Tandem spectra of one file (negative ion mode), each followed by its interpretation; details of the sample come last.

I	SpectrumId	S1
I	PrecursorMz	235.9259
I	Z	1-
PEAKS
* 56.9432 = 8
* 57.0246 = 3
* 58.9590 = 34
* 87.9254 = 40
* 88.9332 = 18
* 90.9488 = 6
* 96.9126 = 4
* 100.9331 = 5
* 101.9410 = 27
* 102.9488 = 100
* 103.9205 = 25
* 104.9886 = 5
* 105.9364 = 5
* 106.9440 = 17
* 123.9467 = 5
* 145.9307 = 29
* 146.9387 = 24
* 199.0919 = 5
Reads as inorganic or metal-containing ion. Elutes at 0.7 min. Energy setting: 60.

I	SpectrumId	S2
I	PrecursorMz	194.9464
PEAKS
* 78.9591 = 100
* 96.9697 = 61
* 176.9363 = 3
Reads as inorganic or metal-containing ion. Elutes at 0.3 min. Energy setting: 60.

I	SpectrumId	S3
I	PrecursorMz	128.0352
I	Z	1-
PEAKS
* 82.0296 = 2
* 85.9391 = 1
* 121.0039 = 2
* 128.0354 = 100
Ion formula C5H6NO3-; adduct and structure open. Elutes at 0.7 min. Energy setting: 60.

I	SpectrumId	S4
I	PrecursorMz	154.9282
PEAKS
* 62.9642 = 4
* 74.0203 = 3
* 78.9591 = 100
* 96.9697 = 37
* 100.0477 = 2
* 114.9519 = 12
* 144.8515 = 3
Reads as inorganic or metal-containing ion. Elutes at 0.3 min. Energy setting: 60.

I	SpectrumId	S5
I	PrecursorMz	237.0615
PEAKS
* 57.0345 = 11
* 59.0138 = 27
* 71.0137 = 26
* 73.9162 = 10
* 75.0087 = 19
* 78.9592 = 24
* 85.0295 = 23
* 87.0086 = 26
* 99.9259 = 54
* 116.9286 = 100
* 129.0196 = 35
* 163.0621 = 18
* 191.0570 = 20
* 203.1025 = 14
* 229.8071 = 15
Ion formula C8H13O8-; adduct and structure open. Much of the strong signal is not assigned to this ion. Elutes at 0.7 min. Energy setting: 60.

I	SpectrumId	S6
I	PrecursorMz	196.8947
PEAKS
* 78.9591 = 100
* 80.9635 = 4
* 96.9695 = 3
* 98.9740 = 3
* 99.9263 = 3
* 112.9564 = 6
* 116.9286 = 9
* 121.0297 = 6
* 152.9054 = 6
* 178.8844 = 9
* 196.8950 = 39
Reads as inorganic or metal-containing ion. Elutes at 0.8 min. Energy setting: 60.

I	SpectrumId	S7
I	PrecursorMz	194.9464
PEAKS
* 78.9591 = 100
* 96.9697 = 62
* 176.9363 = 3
Reads as inorganic or metal-containing ion. Elutes at 0.7 min. Energy setting: 60.

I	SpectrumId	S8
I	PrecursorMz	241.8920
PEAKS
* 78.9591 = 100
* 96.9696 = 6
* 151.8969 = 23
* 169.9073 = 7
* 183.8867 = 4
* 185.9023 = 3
Reads as inorganic or metal-containing ion. Elutes at 0.3 min. Energy setting: 60.

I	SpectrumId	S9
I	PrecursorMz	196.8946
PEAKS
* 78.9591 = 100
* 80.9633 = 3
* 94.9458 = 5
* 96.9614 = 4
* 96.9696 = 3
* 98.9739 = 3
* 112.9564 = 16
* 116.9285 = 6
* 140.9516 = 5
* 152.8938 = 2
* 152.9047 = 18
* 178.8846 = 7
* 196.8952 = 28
Reads as inorganic or metal-containing ion. Elutes at 0.4 min. Energy setting: 60.

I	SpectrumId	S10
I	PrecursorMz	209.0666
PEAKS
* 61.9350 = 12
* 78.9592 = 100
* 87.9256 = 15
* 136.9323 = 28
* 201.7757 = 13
Reads as inorganic or metal-containing ion. Elutes at 0.4 min. Energy setting: 60.

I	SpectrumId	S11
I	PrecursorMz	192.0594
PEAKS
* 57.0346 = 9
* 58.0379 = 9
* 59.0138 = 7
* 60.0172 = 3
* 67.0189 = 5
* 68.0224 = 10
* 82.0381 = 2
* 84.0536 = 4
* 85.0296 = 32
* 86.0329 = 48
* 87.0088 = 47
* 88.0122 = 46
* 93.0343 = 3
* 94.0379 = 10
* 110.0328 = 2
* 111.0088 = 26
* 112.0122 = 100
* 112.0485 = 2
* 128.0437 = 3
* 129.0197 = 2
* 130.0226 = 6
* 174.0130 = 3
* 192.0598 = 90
Ion formula C7H11O6-; adduct and structure open. The selected precursor is its M+1 isotope peak. The spectrum may be mixed. Elutes at 0.8 min. Energy setting: 60.

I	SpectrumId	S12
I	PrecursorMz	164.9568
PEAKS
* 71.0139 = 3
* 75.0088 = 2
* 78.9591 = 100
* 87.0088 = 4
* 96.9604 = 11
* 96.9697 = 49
CH3NaO6P-; most likely CH5O6P as [M+Na-2H]-. No structure assigned. Another ion of the same compound would help confirm this. The spectrum may be mixed. Elutes at 0.7 min. Energy setting: 60.
Assigned peaks: 78.9591: O3P- (CH3NaO3 lost); 96.9697: H2O4P- (CHNaO2 lost)

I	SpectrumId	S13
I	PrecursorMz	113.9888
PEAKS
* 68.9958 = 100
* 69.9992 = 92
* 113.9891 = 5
Likely Trifluoroacetic acid, O=C(O)C(F)(F)F (C2HF3O2, [M-H]-). Likely class: Carboxylic acids and derivatives. The selected precursor is its M+1 isotope peak. Elutes at 0.6 min. Energy setting: 60.

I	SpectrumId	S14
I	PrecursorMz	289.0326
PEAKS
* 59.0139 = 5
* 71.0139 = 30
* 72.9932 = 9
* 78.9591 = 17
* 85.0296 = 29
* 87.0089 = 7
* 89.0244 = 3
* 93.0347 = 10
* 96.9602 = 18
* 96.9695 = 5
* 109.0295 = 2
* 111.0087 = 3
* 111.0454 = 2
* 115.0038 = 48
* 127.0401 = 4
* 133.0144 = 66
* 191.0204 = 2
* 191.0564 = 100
C7H14O10P-; most likely C7H15O10P as [M-H]-. No structure assigned. The spectrum may be mixed. Elutes at 0.7 min. Energy setting: 60.
Assigned peaks: 59.0139: C2H3O2-; 71.0139: C3H3O2-; 72.9932: C2HO3-; 78.9591: O3P-; 85.0296: C4H5O2-; 87.0089: C3H3O3-; 93.0347: C6H5O- (CH9O9P lost); 96.9695: H2O4P- (C7H12O6 lost); 115.0038: C4H3O4- (C3H11O6P lost); 127.0401: C6H7O3- (CH7O7P lost); 133.0144: C4H5O5- (C3H9O5P lost); 191.0564: C7H11O6- (H3PO4 lost)

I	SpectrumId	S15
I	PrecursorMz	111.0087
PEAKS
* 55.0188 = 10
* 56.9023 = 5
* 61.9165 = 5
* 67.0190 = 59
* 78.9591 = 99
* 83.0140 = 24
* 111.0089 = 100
C5H3O3-; most likely C5H4O3 as [M-H]-. No structure assigned. Elutes at 0.8 min. Energy setting: 60.

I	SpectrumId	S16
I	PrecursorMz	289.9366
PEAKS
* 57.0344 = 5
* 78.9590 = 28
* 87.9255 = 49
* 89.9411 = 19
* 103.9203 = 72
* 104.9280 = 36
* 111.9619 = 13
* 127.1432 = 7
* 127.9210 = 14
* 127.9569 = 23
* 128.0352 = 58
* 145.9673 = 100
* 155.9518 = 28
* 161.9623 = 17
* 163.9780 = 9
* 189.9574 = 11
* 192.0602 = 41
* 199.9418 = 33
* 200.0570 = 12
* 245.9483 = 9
Reads as inorganic or metal-containing ion. Elutes at 0.8 min. Energy setting: 60.

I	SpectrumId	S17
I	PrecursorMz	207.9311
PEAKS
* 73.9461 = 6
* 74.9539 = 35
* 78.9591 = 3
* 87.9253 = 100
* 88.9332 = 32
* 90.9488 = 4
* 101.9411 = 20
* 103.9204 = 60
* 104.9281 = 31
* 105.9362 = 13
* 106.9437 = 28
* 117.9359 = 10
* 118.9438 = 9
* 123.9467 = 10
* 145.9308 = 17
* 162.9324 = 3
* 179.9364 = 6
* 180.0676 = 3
Reads as inorganic or metal-containing ion. Elutes at 0.3 min. Energy setting: 60.

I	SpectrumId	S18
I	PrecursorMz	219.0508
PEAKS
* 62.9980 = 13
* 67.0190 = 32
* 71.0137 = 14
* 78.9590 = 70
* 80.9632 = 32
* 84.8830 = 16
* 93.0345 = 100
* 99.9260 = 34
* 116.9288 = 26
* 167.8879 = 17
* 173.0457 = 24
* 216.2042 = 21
Ion formula C8H11O7-; adduct and structure open. Much of the strong signal is not assigned to this ion. Elutes at 0.4 min. Energy setting: 60.

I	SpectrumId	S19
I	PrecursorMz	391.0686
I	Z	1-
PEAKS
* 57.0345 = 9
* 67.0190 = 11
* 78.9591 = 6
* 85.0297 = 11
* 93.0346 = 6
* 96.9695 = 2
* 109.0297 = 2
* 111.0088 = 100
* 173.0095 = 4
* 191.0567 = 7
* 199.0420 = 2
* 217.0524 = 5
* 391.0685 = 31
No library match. Formula: undetermined. Fragments with one fitting formula: 111.0088 C5H3O3-, 93.0346 C6H5O-, 85.0297 C4H5O2-, 67.0190 C4H3O-, 57.0345 C3H5O-. Elutes at 0.8 min. Energy setting: 60.

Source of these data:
Organism or sample type: Quercus ilex
Acquired on: Thermo Q Exactive Orbitrap
Material: leaf
Treatment: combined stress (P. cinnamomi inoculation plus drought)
Time: day 12
Method: negative mode
Sample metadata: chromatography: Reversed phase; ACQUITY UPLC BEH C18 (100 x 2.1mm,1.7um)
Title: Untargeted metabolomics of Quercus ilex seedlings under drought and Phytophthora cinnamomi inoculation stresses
